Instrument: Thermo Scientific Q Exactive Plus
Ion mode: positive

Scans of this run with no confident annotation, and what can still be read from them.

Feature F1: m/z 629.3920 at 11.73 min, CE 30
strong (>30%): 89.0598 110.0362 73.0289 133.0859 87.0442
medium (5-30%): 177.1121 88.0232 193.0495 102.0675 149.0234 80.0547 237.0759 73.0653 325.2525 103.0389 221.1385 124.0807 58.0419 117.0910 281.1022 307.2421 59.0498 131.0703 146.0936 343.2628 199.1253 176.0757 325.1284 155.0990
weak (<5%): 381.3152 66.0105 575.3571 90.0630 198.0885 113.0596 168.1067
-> Small ions: 131.0703 C6H11O3+, 117.0910 C6H13O2+, 103.0389 C4H7O3+, 89.0598 C4H9O2+, 87.0442 C4H7O2+, 73.0653 C4H9O+, 73.0289 C3H5O2+, 59.0498 C3H7O+. Often a marker: 89.0598 (polyethylene glycol unit); isomers are possible. Candidate ion formulas, none certain: C33H57O11+ (score 0.21, explains 88%). The spectrum may be mixed.

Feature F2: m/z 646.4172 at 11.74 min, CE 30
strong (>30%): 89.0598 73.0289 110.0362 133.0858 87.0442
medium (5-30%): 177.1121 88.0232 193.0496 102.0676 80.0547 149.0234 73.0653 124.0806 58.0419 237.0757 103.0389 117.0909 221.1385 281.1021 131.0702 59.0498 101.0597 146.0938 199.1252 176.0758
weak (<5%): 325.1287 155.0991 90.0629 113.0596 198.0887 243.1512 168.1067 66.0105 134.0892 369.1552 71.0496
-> Candidate ion formulas, none certain: C33H60NO11+ (score 0.59, explains 87%). Assuming C33H60NO11+: fragments: 325.1287 C16H21O7+, 281.1021 C14H17O6+, 237.0757 C12H13O5+, 221.1385 C10H21O5+, 193.0496 C10H9O4+, 177.1121 C8H17O4+, 149.0234 C8H5O3+, 131.0702 C6H11O3+, 117.0909 C6H13O2+, 113.0596 C6H9O2+, 103.0389 C4H7O3+, 101.0597 C5H9O2+, 89.0598 C4H9O2+, 87.0442 C4H7O2+, 73.0653 C4H9O+, 73.0289 C3H5O2+, 59.0498 C3H7O+. The spectrum may be mixed.

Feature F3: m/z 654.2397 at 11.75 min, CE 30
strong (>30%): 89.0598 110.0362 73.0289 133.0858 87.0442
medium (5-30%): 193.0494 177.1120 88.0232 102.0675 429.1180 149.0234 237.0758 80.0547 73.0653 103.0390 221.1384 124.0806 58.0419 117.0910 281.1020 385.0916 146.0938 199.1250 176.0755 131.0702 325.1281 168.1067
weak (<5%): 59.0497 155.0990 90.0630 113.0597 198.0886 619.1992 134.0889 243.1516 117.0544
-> Candidate ion formulas, none certain: C30H40NO15+ (score 0.77, explains 88%). The first would be C30H36O15 as [M+NH4]+. Assuming C30H40NO15+: fragments: 429.1180 C22H21O9+, 385.0916 C20H17O8+, 325.1281 C16H21O7+, 281.1020 C14H17O6+, 237.0758 C12H13O5+, 221.1384 C10H21O5+, 193.0494 C10H9O4+, 177.1120 C8H17O4+, 149.0234 C8H5O3+, 131.0702 C6H11O3+, 117.0910 C6H13O2+, 113.0597 C6H9O2+, 103.0390 C4H7O3+, 89.0598 C4H9O2+, 87.0442 C4H7O2+, 73.0653 C4H9O+, 73.0289 C3H5O2+, 59.0497 C3H7O+. The spectrum may be mixed.

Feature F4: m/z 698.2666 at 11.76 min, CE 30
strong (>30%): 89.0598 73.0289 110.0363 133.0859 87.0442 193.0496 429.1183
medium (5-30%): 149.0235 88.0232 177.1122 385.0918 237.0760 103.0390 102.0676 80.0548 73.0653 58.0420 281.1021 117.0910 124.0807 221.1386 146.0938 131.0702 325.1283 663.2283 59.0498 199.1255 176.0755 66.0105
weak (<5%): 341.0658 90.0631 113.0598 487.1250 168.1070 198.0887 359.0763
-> Candidate ion formulas, none certain: C32H44NO16+ (score 0.68, explains 89%). The first would be C32H40O16 as [M+NH4]+. Assuming C32H44NO16+: main product ions: 663.2283 C32H39O15+, 429.1183 C22H21O9+, 385.0918 C20H17O8+, 341.0658 C18H13O7+, 325.1283 C16H21O7+, 281.1021 C14H17O6+, 237.0760 C12H13O5+, 221.1386 C10H21O5+, 193.0496 C10H9O4+, 177.1122 C8H17O4+, 149.0235 C8H5O3+, 131.0702 C6H11O3+, 117.0910 C6H13O2+, 113.0598 C6H9O2+, 103.0390 C4H7O3+, 89.0598 C4H9O2+, 87.0442 C4H7O2+, 73.0653 C4H9O+, 73.0289 C3H5O2+, 59.0498 C3H7O+.

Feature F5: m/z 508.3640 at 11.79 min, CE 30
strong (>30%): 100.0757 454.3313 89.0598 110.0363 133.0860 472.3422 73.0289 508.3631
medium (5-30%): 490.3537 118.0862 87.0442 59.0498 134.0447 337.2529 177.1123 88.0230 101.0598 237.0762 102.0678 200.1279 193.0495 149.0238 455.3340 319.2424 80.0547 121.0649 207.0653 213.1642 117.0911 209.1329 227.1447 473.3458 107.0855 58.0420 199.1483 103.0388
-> [M+H]+ of C29H49NO6; probably Val-CA, CC(C)C(NC(=O)CCC(C)C1CCC2C3C(O)CC4CC(O)CCC4(C)C3CC(O)C12C)C(=O)O or a near isomer. A better scan would help confirm this. Estimated probability 0.71.
Annotated peaks: 59.0498 = C3H7O+ | 73.0289 = C3H5O2+ | 87.0442 = C4H7O2+ | 100.0757 = C5H10NO+ | 101.0598 = C5H9O2+ | 103.0388 = C4H7O3+ | 107.0855 = C8H11+ | 110.0363 = C6H6O2+• | 117.0911 = C6H13O2+ | 118.0862 = C5H12NO2+ | 121.0649 = C8H9O+ | 134.0447 = C4H8NO4+ | 149.0238 = C8H5O3+ | 193.0495 = C10H9O4+ | 199.1483 = C15H19+ | 200.1279 = C10H18NO3+ | 207.0653 = C11H11O4+ | 209.1329 = C16H17+ | 213.1642 = C16H21+ | 237.0762 = C12H13O5+ | 454.3313 = C29H44NO3+ (loss of 3 H2O) | 472.3422 = C29H46NO4+ (loss of 2 H2O) | 490.3537 = C29H48NO5+ (loss of H2O) | 508.3631 = precursor

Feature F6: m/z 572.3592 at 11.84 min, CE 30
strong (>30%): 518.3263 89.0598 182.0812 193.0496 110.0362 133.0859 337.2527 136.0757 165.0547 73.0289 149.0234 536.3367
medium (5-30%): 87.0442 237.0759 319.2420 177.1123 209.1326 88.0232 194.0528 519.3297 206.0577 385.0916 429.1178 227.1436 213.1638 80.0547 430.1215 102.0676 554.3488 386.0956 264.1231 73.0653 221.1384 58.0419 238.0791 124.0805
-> Tentatively Ldopa-udca, CC(CCC(=O)NC(Cc1ccc(O)c(O)c1)C(=O)O)C1CCC2C3C(O)CC4CC(O)CCC4(C)C3CCC12C or a related isomer (C33H49NO7, [M+H]+). The call may need more than this one scan. Estimated probability 0.53.
Annotated peaks: 73.0289 = C3H5O2+ | 73.0653 = C4H9O+ | 87.0442 = C4H7O2+ | 110.0362 = C6H6O2+• | 136.0757 = C8H10NO+ | 149.0234 = C8H5O3+ | 165.0547 = C9H9O3+ | 182.0812 = C9H12NO3+ | 193.0496 = C10H9O4+ | 206.0577 = C11H10O4+• | 209.1326 = C16H17+ | 213.1638 = C16H21+ | 227.1436 = C16H19O+ | 237.0759 = C12H13O5+ | 264.1231 = C14H18NO4+ | 319.2420 = C24H31+ | 337.2527 = C24H33O+ | 518.3263 = C33H44NO4+ (loss of 3 H2O) | 536.3367 = C33H46NO5+ (loss of 2 H2O) | 554.3488 = C33H48NO6+ (loss of H2O)

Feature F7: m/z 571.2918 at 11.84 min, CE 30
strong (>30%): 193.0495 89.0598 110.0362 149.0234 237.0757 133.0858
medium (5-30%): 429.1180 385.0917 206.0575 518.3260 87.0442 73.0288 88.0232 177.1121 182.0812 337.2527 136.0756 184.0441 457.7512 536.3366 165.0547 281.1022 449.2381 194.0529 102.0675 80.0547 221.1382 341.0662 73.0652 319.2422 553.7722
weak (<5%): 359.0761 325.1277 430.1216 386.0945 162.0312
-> Small ions: 89.0598 C4H9O2+, 87.0442 C4H7O2+, 73.0652 C4H9O+, 73.0288 C3H5O2+. Often a marker: 89.0598 (polyethylene glycol unit); isomers are possible.

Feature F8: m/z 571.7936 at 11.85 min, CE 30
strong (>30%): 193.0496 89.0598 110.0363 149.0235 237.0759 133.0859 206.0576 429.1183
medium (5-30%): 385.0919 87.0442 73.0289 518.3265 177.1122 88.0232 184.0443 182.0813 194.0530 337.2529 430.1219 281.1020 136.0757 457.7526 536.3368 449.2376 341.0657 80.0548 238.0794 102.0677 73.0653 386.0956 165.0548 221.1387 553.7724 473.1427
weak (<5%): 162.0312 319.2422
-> Small ions: 136.0757 C8H10NO+, 89.0598 C4H9O2+, 87.0442 C4H7O2+, 73.0653 C4H9O+, 73.0289 C3H5O2+. Often a marker: 89.0598 (polyethylene glycol unit); isomers are possible. The spectrum may be mixed.

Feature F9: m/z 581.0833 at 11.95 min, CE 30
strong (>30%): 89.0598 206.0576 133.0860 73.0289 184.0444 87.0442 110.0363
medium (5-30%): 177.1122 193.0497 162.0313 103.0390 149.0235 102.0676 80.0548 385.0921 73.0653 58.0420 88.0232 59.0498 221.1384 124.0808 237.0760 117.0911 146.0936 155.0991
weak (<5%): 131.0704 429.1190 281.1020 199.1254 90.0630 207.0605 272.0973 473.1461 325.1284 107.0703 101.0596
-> Small ions: 117.0911 C6H13O2+, 103.0390 C4H7O3+, 89.0598 C4H9O2+, 87.0442 C4H7O2+, 73.0653 C4H9O+, 73.0289 C3H5O2+, 59.0498 C3H7O+. Often a marker: 89.0598 (polyethylene glycol unit); isomers are possible. The spectrum may be mixed.

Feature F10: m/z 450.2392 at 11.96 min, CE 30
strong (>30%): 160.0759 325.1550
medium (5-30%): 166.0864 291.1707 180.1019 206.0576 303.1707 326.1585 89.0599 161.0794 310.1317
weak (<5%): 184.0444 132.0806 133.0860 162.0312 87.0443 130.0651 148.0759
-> Candidate ion formulas, none certain: C26H32N3O4+ (score 0.61, explains 92%). The first would be C26H31N3O4 as [M+H]+. Assuming C26H32N3O4+: main product ions: 325.1550 C19H21N2O3+, 303.1707 C17H23N2O3+, 291.1707 C16H23N2O3+, 180.1019 C10H14NO2+, 166.0864 C9H12NO2+, 160.0759 C10H10NO+, 132.0806 C9H10N+.

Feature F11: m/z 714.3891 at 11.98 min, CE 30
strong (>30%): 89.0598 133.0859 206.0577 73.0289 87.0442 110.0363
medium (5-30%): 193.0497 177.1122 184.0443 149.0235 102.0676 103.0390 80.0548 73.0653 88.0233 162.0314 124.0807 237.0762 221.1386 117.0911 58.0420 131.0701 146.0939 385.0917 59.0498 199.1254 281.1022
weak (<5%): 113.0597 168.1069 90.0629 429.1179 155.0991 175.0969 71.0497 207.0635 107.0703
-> Small ions: 117.0911 C6H13O2+, 103.0390 C4H7O3+, 89.0598 C4H9O2+, 87.0442 C4H7O2+, 73.0653 C4H9O+, 73.0289 C3H5O2+, 59.0498 C3H7O+. Often a marker: 89.0598 (polyethylene glycol unit); isomers are possible.

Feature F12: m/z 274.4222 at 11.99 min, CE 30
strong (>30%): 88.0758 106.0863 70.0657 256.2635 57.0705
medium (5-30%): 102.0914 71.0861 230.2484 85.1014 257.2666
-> Small ions: 71.0861 C5H11+, 70.0657 C4H8N+, 57.0705 C4H9+. Often a marker: 70.0657 (proline immonium); isomers are possible.

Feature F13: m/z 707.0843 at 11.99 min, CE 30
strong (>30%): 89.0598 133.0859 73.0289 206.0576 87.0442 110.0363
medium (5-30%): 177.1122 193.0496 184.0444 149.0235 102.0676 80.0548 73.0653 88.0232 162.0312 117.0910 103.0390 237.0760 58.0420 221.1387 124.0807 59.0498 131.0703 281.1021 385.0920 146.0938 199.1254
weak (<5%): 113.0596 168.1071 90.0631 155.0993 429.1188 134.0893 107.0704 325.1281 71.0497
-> Small ions: 131.0703 C6H11O3+, 117.0910 C6H13O2+, 103.0390 C4H7O3+, 89.0598 C4H9O2+, 87.0442 C4H7O2+, 73.0653 C4H9O+, 73.0289 C3H5O2+, 59.0498 C3H7O+. Often a marker: 89.0598 (polyethylene glycol unit); isomers are possible. Candidate ion formulas, none certain: C28H23N2O20+ (score 0.08, explains 88%).

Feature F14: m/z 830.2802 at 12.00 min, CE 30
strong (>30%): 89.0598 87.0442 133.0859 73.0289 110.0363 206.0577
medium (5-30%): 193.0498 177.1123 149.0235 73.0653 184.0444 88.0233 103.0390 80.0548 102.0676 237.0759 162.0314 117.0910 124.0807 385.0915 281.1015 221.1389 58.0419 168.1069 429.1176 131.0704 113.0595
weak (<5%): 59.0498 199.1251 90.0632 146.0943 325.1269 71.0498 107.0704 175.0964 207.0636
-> Small ions: 131.0704 C6H11O3+, 117.0910 C6H13O2+, 103.0390 C4H7O3+, 89.0598 C4H9O2+, 87.0442 C4H7O2+, 73.0653 C4H9O+, 73.0289 C3H5O2+. Often a marker: 89.0598 (polyethylene glycol unit); isomers are possible.

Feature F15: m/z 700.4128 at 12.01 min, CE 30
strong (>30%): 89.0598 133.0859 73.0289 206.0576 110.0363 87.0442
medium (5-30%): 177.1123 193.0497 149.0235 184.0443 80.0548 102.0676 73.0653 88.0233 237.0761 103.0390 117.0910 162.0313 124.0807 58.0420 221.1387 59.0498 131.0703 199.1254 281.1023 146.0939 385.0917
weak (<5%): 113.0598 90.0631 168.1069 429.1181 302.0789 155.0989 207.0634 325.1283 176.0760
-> Ion formula probably C32H62NO15+. The call may need more than this one scan. Estimated probability 0.61.
Annotated peaks: 59.0498 = C3H7O+ | 73.0289 = C3H5O2+ | 73.0653 = C4H9O+ | 87.0442 = C4H7O2+ | 89.0598 = C4H9O2+ | 103.0390 = C4H7O3+ | 110.0363 = C6H6O2+• | 113.0598 = C6H9O2+ | 117.0910 = C6H13O2+ | 131.0703 = C6H11O3+ | 149.0235 = C8H5O3+ | 177.1123 = C8H17O4+ | 193.0497 = C10H9O4+ | 206.0576 = C11H10O4+• | 221.1387 = C10H21O5+ | 237.0761 = C12H13O5+ | 281.1023 = C14H17O6+
